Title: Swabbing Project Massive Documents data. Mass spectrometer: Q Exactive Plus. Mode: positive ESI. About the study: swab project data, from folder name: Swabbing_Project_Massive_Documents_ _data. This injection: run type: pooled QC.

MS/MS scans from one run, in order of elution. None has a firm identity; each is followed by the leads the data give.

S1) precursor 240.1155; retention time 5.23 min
(106.0373; 1.00)
(164.0786; 0.96)
(105.0337; 0.93) C7H5O+
(57.0706; 0.82) C4H9+
(59.0498; 0.52) C3H7O+
(95.0859; 0.47) C7H11+
(71.0861; 0.46) C5H11+
(163.0752; 0.29)
(109.1013; 0.28) C8H13+
(83.0497; 0.28) C5H7O+
(55.0550; 0.27) C4H7+
(67.0547; 0.24) C5H7+
(83.0860; 0.22) C6H11+
(69.0705; 0.22) C5H9+
(222.1177; 0.20)
(85.1015; 0.19) C6H13+
(95.0497; 0.19) C6H7O+
(81.0703; 0.18) C6H9+
Call: Best ion formula, uncertain: C13H19ClNO+. Likely class: Benzene and substituted derivatives. A better scan would help confirm this.

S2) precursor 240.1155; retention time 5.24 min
(164.0787; 1.00)
(106.0369; 0.69)
(57.0706; 0.60) C4H9+
(59.0499; 0.57) C3H7O+
(105.0339; 0.50) C7H5O+
(71.0862; 0.43) C5H11+
(95.0859; 0.35) C7H11+
(55.0550; 0.28) C4H7+
(69.0707; 0.27) C5H9+
(109.1014; 0.27) C8H13+
(163.0756; 0.25)
(81.0706; 0.22) C6H9+
(83.0859; 0.22) C6H11+
(67.0549; 0.20) C5H7+
(93.0705; 0.19) C7H9+
(222.1559; 0.17)
(60.0530; 0.16)
(141.0549; 0.16)
Call: Best ion formula, uncertain: C13H19ClNO+. Likely class: Benzene and substituted derivatives. A better scan would help confirm this.

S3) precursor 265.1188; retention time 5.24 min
(135.0804; 1.00) C9H11O+
(247.1326; 0.60)
(99.0444; 0.44) C5H7O2+
(93.0703; 0.42) C7H9+
(205.1227; 0.41)
(187.1114; 0.38)
(81.0704; 0.37) C6H9+
(107.0858; 0.32) C8H11+
(55.0551; 0.32) C4H7+
(109.0650; 0.30) C7H9O+
(95.0493; 0.28) C6H7O+
(69.0342; 0.28) C4H5O+
(121.0648; 0.27) C8H9O+
(105.0701; 0.26) C8H9+
(119.0858; 0.26) C9H11+
(121.1016; 0.25) C9H13+
(95.0860; 0.25) C7H11+
(137.0964; 0.24) C9H13O+
Call: Best ion formula, uncertain: C13H17N2O4+. A better scan would help confirm this.
